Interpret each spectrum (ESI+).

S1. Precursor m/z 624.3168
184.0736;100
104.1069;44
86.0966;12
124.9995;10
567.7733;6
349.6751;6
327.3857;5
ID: By mass alone: 104.1069 C5H14NO+, 86.0966 C5H12N+. Retention time: 184 s.

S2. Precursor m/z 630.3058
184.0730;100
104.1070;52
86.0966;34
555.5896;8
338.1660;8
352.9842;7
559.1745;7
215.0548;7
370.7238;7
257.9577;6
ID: By mass alone: 104.1070 C5H14NO+, 86.0966 C5H12N+. Ranked ion formulas (unconfirmed): C37H44NO8+ 0.41. Retention time: 195 s.

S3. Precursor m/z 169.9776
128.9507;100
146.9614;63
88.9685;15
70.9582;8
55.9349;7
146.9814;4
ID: Reads as inorganic or metal-containing ion. Retention time: 188 s.

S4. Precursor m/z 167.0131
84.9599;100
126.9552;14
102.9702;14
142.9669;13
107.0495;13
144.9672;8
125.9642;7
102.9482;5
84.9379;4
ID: Reads as inorganic or metal-containing ion. Retention time: 189 s.

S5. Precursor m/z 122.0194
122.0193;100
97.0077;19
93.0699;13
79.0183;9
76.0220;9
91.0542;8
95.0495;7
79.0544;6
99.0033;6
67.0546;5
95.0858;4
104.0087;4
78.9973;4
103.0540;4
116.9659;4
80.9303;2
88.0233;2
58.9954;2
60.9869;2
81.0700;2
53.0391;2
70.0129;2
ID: Precursor loses H2O to 104.0087. Retention time: 184 s.

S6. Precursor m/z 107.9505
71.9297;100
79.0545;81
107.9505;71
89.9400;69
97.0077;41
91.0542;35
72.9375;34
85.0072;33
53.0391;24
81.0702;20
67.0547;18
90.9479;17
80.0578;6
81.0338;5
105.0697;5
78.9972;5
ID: Likely iron adduct ion: FeH4O3+. Retention time: 205 s.

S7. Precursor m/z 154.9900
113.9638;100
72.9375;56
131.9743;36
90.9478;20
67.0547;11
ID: Reads as inorganic or metal-containing ion. Retention time: 195 s.

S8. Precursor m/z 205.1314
205.1328;100 = C10H18N2NaO+ (precursor)
178.1205;88 = C9H17NNaO+ (HCN lost)
145.1013;18
131.0490;9
131.0858;8 = C10H11+ (H7N2NaO lost)
159.0809;8
177.0914;7
117.0698;6 = C9H9+ (CH9N2NaO lost)
163.0754;5
141.0709;5
135.0445;5
145.0644;4
159.1172;4
111.0578;4
187.1122;4
144.1538;4
135.0810;4 = C9H11O+ (CH7N2Na lost)
201.1221;4
129.0708;4
144.0327;4
ID: Tentative composition C10H18N2NaO+. Retention time: 200 s.

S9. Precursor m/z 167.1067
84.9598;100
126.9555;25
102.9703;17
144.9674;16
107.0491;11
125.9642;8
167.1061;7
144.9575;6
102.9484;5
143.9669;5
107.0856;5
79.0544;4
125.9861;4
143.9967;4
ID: Tentative composition C10H15O2+. The call may need more than this one scan. Some main peaks are unassigned, so the spectrum may be mixed. Retention time: 197 s.

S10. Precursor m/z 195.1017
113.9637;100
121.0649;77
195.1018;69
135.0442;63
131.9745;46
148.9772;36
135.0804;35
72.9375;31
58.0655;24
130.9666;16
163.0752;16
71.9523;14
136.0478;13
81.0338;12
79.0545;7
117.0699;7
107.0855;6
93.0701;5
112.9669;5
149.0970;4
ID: Tentative composition C11H15O3+. Retention time: 199 s.

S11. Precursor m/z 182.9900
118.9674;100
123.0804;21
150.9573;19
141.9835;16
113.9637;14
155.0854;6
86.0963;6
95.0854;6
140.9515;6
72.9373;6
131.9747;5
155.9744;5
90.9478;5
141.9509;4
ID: Reads as inorganic or metal-containing ion. Retention time: 188 s.

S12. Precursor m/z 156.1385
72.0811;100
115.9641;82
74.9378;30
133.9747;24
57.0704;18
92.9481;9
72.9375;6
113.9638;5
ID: Likely formula C9H17NO ([M+H]+, ion C9H18NO+). Some main peaks are unassigned, so the spectrum may be mixed. Retention time: 202 s.

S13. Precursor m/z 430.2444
216.1233;100 = C10H18NO4+
123.1168;22 = C9H15+
159.0652;22 = C7H11O4+ (piece *CCOC(=O)CCC(=O)OC)
430.2443;13 = C21H36NO8+ (precursor)
81.0702;12 = C6H9+
115.0389;6 = C5H7O3+ (piece *C(=O)CCC(=O)OC)
84.0811;5 = C5H10N+ tetrahydropyridinium (piperidine type)
86.0969;4 = C5H12N+
ID: [M+H]+ of C21H35NO8, probably COC(=O)CCC(=O)OCCN1C(C)(C)CC(OC(=O)CCC(=O)OC)CC1(C)C. Likely class: Carboxylic acids and derivatives. Retention time: 186 s.
Possible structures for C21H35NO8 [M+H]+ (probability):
COC(=O)CCC(=O)OCCN1C(C)(C)CC(OC(=O)CCC(=O)OC)CC1(C)C: 77%
not listed: 23%

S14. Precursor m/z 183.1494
72.0811;100 = C4H10N+ (C6H9NO lost)
118.9675;30
57.0704;10 = C4H9+ (C6H10N2O lost)
86.0965;8 = C5H12N+ (C5H7NO lost)
150.9568;7
141.9834;6
156.1388;6 = C9H18NO+ (HCN lost)
113.9638;4
ID: Tentative composition C10H19N2O+. Retention time: 200 s.

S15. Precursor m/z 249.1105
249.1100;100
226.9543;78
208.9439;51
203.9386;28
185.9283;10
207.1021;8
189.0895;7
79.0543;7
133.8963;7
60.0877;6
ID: Reads as inorganic or metal-containing ion. Retention time: 187 s.

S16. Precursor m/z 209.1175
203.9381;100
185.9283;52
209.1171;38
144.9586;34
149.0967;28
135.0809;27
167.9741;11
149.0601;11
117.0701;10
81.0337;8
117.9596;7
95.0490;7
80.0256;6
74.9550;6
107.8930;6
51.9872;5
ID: The ion is C12H17O3+. This scan alone may not settle the call. Some main peaks are unassigned, so the spectrum may be mixed. Retention time: 200 s.

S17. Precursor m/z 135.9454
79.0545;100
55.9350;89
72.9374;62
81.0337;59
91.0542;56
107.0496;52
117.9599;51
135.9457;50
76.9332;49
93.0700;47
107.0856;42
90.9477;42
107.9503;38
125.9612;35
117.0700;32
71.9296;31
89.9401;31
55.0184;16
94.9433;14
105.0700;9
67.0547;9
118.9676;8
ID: Reads as inorganic or metal-containing ion. Retention time: 191 s.

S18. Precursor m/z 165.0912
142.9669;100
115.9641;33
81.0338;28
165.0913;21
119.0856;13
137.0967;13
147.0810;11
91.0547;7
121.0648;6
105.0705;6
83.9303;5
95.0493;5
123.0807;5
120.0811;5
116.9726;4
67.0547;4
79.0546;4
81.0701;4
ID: The ion is C10H13O2+. Some main peaks are unassigned, so the spectrum may be mixed. Retention time: 204 s.

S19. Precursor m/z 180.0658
148.0392;100 = C8H6NO2+ (CH4O lost)
116.9720;96
166.0501;88 = C8H8NO3+ (CH2 lost)
56.9653;34
180.0655;32 = C9H10NO3+ (precursor)
139.9881;23
92.0496;21 = C6H6N+ (C3H4O3 lost)
107.0493;16 = C7H7O+ (C2H3NO2 lost)
148.9621;15
65.0390;13 = C5H5+ (C4H5NO3 lost)
97.9917;13
156.9700;7
98.9612;6
105.0703;6 = C8H9+ (CHNO3 lost)
155.9756;6
81.0336;5 = C5H5O+ (C4H5NO2 lost)
120.0447;4 = C7H6NO+ (C2H4O2 lost)
116.0019;4
57.9352;4
171.9781;4
72.9376;4
81.0703;4 = C6H9+ (C3HNO3 lost)
ID: Tentative composition C9H10NO3+. The call may need more than this one scan. Retention time: 186 s.
Possible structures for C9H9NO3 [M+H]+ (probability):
N-Acetylanthranilic acid, CC(=O)Nc1ccccc1C(=O)O: 43%
not listed: 57%

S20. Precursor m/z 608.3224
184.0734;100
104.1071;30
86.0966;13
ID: By mass alone: 104.1071 C5H14NO+, 86.0966 C5H12N+. Retention time: 201 s.

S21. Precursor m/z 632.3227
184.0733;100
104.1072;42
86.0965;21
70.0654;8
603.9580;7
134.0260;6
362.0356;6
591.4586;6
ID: By mass alone: 104.1072 C5H14NO+, 86.0965 C5H12N+, 70.0654 C4H8N+. Ranked ion formulas (unconfirmed): C37H46NO8+ 0.36. Retention time: 193 s.

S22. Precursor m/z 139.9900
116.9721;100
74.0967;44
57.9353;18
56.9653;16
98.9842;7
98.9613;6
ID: Reads as inorganic or metal-containing ion. Retention time: 199 s.

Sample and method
Organism: Mus musculus
Instrument: Q Exactive
Method: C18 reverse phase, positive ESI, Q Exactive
Sex: female
Extract: methanol-water (1:1)
Material: kidney
Project: ABX 3D Mouse Plates 17-21
